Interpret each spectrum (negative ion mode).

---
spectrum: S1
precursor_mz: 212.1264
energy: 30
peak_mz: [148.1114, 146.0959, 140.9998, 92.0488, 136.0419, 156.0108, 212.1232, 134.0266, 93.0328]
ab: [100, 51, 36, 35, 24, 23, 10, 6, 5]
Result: Precursor loses CH2O2 + H2O to 148.1114. No confident formula. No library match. The spectrum may be mixed. RT 1.1 min.

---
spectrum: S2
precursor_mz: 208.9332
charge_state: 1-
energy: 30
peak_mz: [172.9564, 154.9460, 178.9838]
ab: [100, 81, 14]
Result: C7H4Cl3O-; most likely C7H5Cl3O as [M-H]-. No structure assigned. This scan alone may not settle the call. (p = 0.79). RT 1.2 min.
Assigned peaks: 172.9564 C7H3Cl2O- (loss of HCl)

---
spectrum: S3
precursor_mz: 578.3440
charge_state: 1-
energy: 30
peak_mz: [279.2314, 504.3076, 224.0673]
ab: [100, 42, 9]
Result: Likely the lipid LPC 18:2 (C26H50NO7P, [M+CH3COO]-). (p = 0.74). RT 1.2 min.
Assigned peaks: 504.3076 C25H47NO7P- (loss of C3H6O2); 279.2314 C18H31O2-; 224.0673 C7H15NO5P-

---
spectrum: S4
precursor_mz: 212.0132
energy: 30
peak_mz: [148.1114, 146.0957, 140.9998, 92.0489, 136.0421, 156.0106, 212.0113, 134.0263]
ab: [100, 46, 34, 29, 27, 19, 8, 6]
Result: No confident formula. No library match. The spectrum may be mixed. RT 1.2 min.

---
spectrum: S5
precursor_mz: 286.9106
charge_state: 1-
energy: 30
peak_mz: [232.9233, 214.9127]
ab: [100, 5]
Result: Reads as inorganic or metal-containing ion. This scan alone may not settle the call. (p = 0.78). RT 1.2 min.

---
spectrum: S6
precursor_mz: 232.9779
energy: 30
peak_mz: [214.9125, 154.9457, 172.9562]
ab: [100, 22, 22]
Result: Reads as inorganic or metal-containing ion. (p = 0.80) The spectrum may be mixed. RT 1.2 min.

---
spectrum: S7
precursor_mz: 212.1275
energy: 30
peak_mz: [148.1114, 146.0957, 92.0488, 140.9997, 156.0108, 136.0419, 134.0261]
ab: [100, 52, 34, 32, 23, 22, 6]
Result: Precursor loses CH2O2 + H2O to 148.1114. No confident formula. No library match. The spectrum may be mixed. RT 1.2 min.

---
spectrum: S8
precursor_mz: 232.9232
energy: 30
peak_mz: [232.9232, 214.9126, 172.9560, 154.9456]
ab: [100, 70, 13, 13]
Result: Reads as inorganic or metal-containing ion. (p = 0.80). RT 1.2 min.

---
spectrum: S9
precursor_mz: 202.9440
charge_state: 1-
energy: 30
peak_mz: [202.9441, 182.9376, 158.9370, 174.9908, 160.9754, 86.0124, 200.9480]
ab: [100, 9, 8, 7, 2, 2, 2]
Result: Reads as inorganic or metal-containing ion. (p = 0.80). RT 1.2 min.

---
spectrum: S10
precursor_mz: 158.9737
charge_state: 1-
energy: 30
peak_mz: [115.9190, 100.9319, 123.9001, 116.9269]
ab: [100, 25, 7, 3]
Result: Reads as inorganic or metal-containing ion. (p = 0.80). RT 1.2 min.

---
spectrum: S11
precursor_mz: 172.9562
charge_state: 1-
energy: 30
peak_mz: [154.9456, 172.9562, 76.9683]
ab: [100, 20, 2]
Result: Best ion formula, uncertain: C7H3Cl2O-. May be an in-source fragment. (p = 0.83). RT 1.2 min.

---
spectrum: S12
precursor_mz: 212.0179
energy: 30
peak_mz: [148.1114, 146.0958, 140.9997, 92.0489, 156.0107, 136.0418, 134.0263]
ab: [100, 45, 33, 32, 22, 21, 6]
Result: No confident formula. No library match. The spectrum may be mixed. RT 1.2 min.

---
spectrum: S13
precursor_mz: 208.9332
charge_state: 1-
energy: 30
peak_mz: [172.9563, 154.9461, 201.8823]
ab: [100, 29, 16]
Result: Best ion formula, uncertain: C7H4Cl3O-. This scan alone may not settle the call. (p = 0.80). RT 1.2 min.
Assigned peaks: 172.9563 C7H3Cl2O- (loss of HCl)

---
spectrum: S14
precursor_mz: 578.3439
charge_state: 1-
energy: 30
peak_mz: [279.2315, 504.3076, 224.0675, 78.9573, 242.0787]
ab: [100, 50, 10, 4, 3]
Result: Likely the lipid LPC 18:2 (C26H50NO7P, [M+CH3COO]-). (p = 0.86). RT 1.2 min.
Assigned peaks: 504.3076 C25H47NO7P- (loss of C3H6O2); 279.2315 C18H31O2-; 224.0675 C7H15NO5P-

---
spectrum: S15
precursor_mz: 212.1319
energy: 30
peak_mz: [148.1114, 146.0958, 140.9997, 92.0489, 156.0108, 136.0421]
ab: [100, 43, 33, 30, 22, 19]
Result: No confident formula. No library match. The spectrum may be mixed. RT 1.2 min.

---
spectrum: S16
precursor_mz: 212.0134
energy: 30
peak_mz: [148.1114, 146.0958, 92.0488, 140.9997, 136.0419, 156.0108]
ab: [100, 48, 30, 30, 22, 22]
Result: No confident formula. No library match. The spectrum may be mixed. RT 1.2 min.

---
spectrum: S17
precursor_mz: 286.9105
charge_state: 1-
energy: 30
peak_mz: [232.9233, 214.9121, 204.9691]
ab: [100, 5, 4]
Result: Reads as metal adduct ion. (p = 0.62). RT 1.2 min.

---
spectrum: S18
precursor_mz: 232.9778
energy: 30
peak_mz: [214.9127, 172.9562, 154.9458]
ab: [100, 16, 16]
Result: Reads as inorganic or metal-containing ion. (p = 0.80) The spectrum may be mixed. RT 1.2 min.

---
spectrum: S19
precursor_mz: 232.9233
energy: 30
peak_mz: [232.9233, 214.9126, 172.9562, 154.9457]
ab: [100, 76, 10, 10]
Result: Reads as inorganic or metal-containing ion. (p = 0.80). RT 1.2 min.

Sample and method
Source: Homo sapiens
MS platform: Thermo Q Exactive Plus Orbitrap
Sample: material: jejunum lumen supernatant; time: time point 4; method: CSH, negative mode; factor: Time point 4
Project: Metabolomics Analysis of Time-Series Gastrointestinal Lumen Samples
